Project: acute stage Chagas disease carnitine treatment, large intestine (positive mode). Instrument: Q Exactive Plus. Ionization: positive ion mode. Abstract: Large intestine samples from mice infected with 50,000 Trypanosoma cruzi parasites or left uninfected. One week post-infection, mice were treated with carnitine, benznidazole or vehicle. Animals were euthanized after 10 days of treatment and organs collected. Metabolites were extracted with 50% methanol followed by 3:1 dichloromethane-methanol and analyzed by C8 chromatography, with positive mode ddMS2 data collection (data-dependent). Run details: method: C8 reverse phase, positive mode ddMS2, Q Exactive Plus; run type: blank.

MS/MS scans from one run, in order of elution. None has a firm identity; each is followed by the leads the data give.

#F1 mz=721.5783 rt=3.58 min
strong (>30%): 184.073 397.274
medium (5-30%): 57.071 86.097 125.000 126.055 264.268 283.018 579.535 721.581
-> Fragments with one fitting formula: 126.055 C6H8NO2+, 86.097 C5H12N+, 57.071 C4H9+.

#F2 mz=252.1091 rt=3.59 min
strong (>30%): 136.062 [C5H6N5+]
medium (5-30%): 88.022 116.053 184.889 228.965
weak (<5%): 57.071 [C4H9+] 137.065 149.023 197.117 252.109 [C10H14N5O3+ (precursor)]
-> [M+H]+ of C10H13N5O3; a weak lead is Deoxyadenosine, Nc1ncnc2c1ncn2C1CC(O)C(CO)O1 or something close to it. (p = 0.59).
Ranked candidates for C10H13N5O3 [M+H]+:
Deoxyadenosine, Nc1ncnc2c1ncn2C1CC(O)C(CO)O1, p=0.26
5'-deoxyadenosine, CC1OC(n2cnc3c(N)ncnc32)C(O)C1O, p=0.05
none of these, p=0.69

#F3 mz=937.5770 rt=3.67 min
strong (>30%): 283.018 [C6H13NaO9P+] 935.729
medium (5-30%): 67.055 [C5H7+] 69.070 [C5H9+] 81.070 [C6H9+] 95.086 [C7H11+] 104.107 305.980 677.547 937.570 [C49H87NaO13P+ (precursor)]
-> Likely the lipid PI 40:4 (C49H87O13P, [M+Na]+). (p = 0.71)
